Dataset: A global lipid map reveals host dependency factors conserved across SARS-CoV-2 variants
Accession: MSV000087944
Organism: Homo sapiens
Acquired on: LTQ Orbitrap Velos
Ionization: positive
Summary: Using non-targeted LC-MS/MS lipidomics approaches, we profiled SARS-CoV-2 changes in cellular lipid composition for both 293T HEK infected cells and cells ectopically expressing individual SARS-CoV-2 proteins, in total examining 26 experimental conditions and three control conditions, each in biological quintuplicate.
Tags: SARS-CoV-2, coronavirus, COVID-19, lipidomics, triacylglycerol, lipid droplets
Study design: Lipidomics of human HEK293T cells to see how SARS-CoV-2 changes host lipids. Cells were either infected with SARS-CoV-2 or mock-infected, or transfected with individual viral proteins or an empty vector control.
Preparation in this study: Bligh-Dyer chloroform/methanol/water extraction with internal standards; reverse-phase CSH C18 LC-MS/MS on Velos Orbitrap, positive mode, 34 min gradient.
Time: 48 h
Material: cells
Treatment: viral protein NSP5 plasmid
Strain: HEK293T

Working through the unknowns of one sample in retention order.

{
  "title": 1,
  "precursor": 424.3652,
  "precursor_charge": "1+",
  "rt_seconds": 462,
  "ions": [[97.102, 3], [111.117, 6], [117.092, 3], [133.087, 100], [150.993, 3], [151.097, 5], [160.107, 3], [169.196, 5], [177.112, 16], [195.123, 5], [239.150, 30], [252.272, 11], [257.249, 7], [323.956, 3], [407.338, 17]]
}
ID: Likely Laureth-5, CCCCCCCCCCCCOCCOCCOCCOCCOCCO or a close isomer (C22H46O6, [M+NH4]+). Likely class: Organooxygen compounds.
Annotated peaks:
m/z 407.338 C22H47O6+ (loss of NH3)
m/z 239.150 C10H23O6+
m/z 195.123 C8H19O5+
m/z 169.196 C12H25+
m/z 151.097 C6H15O4+
m/z 111.117 C8H15+
Structure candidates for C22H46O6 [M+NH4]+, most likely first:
Laureth-5, CCCCCCCCCCCCOCCOCCOCCOCCOCCO, p=0.77
other, p=0.23

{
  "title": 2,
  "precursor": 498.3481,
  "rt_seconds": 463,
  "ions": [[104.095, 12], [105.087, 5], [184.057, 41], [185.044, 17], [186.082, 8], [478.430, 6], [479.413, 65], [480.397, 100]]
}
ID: Best ion formula, uncertain: C24H51NO7P+. The selected precursor is its M+2 isotope peak.

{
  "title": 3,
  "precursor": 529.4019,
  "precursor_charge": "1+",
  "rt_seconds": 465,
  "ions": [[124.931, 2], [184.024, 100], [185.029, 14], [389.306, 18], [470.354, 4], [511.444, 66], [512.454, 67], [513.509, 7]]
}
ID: Best ion formula, uncertain: C32H53N2O4+. This scan alone may not settle the call. Some main peaks are unassigned, so the spectrum may be mixed.

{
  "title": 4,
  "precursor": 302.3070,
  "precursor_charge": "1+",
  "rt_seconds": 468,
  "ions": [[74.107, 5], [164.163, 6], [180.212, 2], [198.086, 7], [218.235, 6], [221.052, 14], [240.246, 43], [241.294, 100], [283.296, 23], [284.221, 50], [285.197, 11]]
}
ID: Best ion formula, uncertain: C18H40NO2+. Some main peaks are unassigned, so the spectrum may be mixed.

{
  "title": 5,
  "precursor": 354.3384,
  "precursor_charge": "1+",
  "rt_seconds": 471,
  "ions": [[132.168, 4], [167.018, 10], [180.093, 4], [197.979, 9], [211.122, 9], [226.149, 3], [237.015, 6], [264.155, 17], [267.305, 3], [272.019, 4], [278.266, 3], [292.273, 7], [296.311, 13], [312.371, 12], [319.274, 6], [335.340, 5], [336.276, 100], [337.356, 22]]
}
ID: Best ion formula, uncertain: C22H44NO2+. Some main peaks are unassigned, so the spectrum may be mixed.

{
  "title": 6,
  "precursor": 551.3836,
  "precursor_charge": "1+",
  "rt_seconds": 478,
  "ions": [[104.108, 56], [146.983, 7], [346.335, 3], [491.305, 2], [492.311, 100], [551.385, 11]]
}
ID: Mass differences fit C3H9N to 492.311. Fragments with one fitting formula: 104.108 C5H14NO+. No formula scored well. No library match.

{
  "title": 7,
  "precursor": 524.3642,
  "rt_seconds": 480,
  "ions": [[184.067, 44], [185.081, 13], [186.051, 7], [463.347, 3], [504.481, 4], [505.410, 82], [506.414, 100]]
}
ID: Composition C26H53NO7P+; not identified further. The selected precursor is its M+2 isotope peak.

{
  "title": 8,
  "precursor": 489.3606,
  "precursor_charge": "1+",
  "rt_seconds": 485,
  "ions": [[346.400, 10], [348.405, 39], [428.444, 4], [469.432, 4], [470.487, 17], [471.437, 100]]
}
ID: Best ion formula, uncertain: C30H49O5+. This scan alone may not settle the call. Some main peaks are unassigned, so the spectrum may be mixed.

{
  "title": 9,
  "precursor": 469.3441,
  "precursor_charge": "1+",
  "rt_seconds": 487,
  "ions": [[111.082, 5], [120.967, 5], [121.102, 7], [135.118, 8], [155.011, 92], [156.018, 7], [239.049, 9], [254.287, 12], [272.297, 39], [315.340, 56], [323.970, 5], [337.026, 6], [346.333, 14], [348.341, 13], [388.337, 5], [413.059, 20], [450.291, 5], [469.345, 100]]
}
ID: Fragments with one fitting formula: 135.118 C10H15+, 121.102 C9H13+. No formula scored well. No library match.

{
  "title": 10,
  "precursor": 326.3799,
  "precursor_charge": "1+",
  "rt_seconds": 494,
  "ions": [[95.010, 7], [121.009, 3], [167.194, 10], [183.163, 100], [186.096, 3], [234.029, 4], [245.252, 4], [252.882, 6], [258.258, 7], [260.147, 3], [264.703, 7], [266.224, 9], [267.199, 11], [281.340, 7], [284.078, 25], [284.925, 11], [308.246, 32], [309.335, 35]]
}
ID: Best ion formula, uncertain: C22H48N+. This scan alone may not settle the call. Some main peaks are unassigned, so the spectrum may be mixed.

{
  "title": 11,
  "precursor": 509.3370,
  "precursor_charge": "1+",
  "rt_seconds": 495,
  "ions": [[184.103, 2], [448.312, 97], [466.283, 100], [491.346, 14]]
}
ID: Candidate ion formulas, none certain: C29H46N2NaO4+ (69% of fragment height). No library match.

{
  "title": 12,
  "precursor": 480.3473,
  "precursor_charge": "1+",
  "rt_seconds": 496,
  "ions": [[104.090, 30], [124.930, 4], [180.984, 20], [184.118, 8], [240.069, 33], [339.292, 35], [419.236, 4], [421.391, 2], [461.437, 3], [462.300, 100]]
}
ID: Best ion formula, uncertain: C24H51NO6P+. This scan alone may not settle the call. Some main peaks are unassigned, so the spectrum may be mixed.

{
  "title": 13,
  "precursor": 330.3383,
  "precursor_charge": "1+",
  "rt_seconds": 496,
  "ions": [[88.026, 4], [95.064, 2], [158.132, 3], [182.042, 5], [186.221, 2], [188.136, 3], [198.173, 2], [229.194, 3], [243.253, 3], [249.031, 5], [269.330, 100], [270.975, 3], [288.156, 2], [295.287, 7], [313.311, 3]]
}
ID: Best ion formula, uncertain: C20H44NO2+.

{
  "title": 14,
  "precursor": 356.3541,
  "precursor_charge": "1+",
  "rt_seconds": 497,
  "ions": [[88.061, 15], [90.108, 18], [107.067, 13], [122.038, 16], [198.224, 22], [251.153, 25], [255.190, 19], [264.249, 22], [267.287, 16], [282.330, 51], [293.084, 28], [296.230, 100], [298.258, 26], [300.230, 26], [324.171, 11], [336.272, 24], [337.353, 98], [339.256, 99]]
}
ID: Best ion formula, uncertain: C22H46NO2+. Some main peaks are unassigned, so the spectrum may be mixed.

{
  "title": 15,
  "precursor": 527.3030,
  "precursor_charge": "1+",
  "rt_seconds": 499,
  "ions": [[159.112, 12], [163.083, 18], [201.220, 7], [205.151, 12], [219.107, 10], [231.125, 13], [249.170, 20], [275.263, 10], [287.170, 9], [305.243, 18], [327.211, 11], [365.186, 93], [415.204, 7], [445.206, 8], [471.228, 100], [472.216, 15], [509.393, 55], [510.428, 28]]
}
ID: Best ion formula, uncertain: C31H43O7+. This scan alone may not settle the call. Some main peaks are unassigned, so the spectrum may be mixed.
